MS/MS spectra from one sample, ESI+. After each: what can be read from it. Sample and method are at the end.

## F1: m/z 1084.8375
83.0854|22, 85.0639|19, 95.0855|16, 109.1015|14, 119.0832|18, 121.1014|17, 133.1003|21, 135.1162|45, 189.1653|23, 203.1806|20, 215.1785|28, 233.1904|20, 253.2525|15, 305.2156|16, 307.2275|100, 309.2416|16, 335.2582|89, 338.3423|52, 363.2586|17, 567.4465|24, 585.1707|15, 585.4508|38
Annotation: Fragments with one fitting formula: 135.1162 C10H15+, 133.1003 C10H13+, 121.1014 C9H13+, 109.1015 C8H13+, 95.0855 C7H11+, 83.0854 C6H11+. tR 6.0 min.

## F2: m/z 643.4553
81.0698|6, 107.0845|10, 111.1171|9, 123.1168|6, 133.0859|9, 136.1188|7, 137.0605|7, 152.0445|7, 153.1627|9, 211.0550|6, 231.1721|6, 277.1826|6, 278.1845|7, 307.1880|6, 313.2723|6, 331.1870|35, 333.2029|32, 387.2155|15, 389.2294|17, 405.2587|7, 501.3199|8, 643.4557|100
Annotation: Fragments with one fitting formula: 153.1627 C11H21+, 152.0445 C6H6N3O2+, 123.1168 C9H15+, 111.1171 C8H15+, 81.0698 C6H9+. tR 6.2 min.

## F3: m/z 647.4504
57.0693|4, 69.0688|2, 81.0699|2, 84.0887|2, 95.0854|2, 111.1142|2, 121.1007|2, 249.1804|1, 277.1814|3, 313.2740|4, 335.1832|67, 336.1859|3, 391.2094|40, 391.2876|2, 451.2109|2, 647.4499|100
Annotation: Ion C36H64NaO8+, likely [M+Na]+ of C36H64O8; structure open. Confidence 0.76. tR 6.2 min.
Annotated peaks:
647.4499 C36H64NaO8+ (precursor)
391.2094 C20H32NaO6+
313.2740 C19H37O3+
57.0693 C4H9+

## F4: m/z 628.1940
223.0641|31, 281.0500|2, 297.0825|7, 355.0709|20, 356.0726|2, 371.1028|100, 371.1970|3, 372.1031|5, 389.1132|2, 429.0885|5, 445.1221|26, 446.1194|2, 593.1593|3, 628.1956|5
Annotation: Reads as siloxane background ion. Confidence 0.95. tR 6.0 min.

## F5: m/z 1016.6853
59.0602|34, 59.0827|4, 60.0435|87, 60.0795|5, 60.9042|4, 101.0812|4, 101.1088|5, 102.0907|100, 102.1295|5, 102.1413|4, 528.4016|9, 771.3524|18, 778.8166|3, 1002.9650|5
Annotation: Fragments with one fitting formula: 60.0435 C2H6NO+, 59.0602 C2H7N2+. tR 6.5 min.

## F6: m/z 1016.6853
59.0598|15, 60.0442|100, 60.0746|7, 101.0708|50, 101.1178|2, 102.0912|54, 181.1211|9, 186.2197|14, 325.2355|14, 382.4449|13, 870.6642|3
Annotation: Fragments with one fitting formula: 101.0708 C4H9N2O+, 60.0442 C2H6NO+, 59.0598 C2H7N2+. tR 6.6 min.

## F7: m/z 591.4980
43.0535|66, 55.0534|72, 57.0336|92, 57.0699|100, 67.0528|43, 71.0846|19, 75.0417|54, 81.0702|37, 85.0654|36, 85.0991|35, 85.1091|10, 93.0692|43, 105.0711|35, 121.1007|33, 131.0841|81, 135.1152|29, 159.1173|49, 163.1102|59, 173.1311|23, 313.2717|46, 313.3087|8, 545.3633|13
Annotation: Best ion formula, uncertain: C37H67O5+. Confidence 0.61. tR 6.6 min.
Annotated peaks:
313.3087 C20H41O2+
313.2717 C19H37O3+
173.1311 C13H17+
163.1102 C11H15O+
159.1173 C12H15+
131.0841 C10H11+
121.1007 C9H13+
93.0692 C7H9+
85.0654 C5H9O+
81.0702 C6H9+
71.0846 C5H11+
57.0699 C4H9+
57.0336 C3H5O+
55.0534 C4H7+
43.0535 C3H7+

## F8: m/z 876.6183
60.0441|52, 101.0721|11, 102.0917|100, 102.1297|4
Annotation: Fragments with one fitting formula: 102.0917 C5H12NO+, 60.0441 C2H6NO+. tR 6.5 min.

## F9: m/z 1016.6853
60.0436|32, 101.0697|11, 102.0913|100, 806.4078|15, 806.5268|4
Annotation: Fragments with one fitting formula: 101.0697 C4H9N2O+, 60.0436 C2H6NO+. tR 6.5 min.

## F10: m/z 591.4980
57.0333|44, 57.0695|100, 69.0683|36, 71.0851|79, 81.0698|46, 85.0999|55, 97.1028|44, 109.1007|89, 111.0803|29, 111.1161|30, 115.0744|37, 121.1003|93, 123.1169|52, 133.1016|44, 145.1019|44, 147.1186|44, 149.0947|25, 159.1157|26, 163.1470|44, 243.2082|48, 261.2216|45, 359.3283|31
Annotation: Best ion formula, uncertain: C37H67O5+. tR 6.5 min.
Annotated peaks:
359.3283 C25H43O+
261.2216 C18H29O+
163.1470 C12H19+
159.1157 C12H15+
149.0947 C10H13O+
145.1019 C11H13+
133.1016 C10H13+
123.1169 C9H15+
121.1003 C9H13+
115.0744 C6H11O2+
111.1161 C8H15+
111.0803 C7H11O+
109.1007 C8H13+
85.0999 C6H13+
81.0698 C6H9+
71.0851 C5H11+
57.0695 C4H9+
57.0333 C3H5O+

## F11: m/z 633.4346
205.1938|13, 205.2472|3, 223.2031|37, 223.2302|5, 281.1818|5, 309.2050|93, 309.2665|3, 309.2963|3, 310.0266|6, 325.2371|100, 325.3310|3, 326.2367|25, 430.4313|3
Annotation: Best ion formula, uncertain: C35H62NaO8+. This ion alone may not settle the call. Confidence 0.64. tR 6.6 min.
Annotated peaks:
325.2371 C19H33O4+
223.2031 C13H28NaO+
205.1938 C15H25+

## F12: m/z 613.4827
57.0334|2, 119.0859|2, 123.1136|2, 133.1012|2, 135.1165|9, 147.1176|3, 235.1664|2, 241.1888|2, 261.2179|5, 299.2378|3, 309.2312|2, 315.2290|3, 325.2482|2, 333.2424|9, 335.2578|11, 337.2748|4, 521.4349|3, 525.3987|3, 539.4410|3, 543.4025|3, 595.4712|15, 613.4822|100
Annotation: Best ion formula, uncertain: C39H65O5+. tR 6.4 min.
Annotated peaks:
613.4822 C39H65O5+ (precursor)
595.4712 C39H63O4+ (loss of H2O)
543.4025 C34H55O5+ (loss of C5H10)
539.4410 C36H59O3+ (loss of C3H6O2)
521.4349 C36H57O2+ (loss of C3H8O3)
337.2748 C21H37O3+
335.2578 C21H35O3+
333.2424 C21H33O3+
315.2290 C21H31O2+
299.2378 C21H31O+
147.1176 C11H15+
135.1165 C10H15+
133.1012 C10H13+
119.0859 C9H11+
57.0334 C3H5O+

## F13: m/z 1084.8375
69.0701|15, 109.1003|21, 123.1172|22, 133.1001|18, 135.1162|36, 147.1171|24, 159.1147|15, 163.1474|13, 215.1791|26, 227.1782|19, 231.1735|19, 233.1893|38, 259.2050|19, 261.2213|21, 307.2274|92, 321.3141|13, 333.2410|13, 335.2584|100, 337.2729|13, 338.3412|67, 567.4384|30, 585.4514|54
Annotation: Fragments with one fitting formula: 163.1474 C12H19+, 147.1171 C11H15+, 135.1162 C10H15+, 123.1172 C9H15+, 69.0701 C5H9+. tR 6.0 min.

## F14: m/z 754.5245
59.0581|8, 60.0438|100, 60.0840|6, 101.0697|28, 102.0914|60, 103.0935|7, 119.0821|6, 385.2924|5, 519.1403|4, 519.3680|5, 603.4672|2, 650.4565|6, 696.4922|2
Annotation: Fragments with one fitting formula: 101.0697 C4H9N2O+, 60.0438 C2H6NO+. tR 6.6 min.

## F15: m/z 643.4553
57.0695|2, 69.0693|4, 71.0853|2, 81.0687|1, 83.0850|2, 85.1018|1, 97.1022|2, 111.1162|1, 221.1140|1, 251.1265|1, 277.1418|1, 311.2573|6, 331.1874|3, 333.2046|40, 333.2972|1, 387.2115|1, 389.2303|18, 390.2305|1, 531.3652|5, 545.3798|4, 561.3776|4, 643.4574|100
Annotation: Formula candidates: C39H63O7+ (90% of fragment height). Fragments with one fitting formula: 69.0693 C5H9+. tR 6.3 min.

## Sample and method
Source: Thapsia garganica
Preparation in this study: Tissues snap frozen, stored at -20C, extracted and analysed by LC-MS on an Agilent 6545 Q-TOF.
Data set: Thapsia Chemical Defense
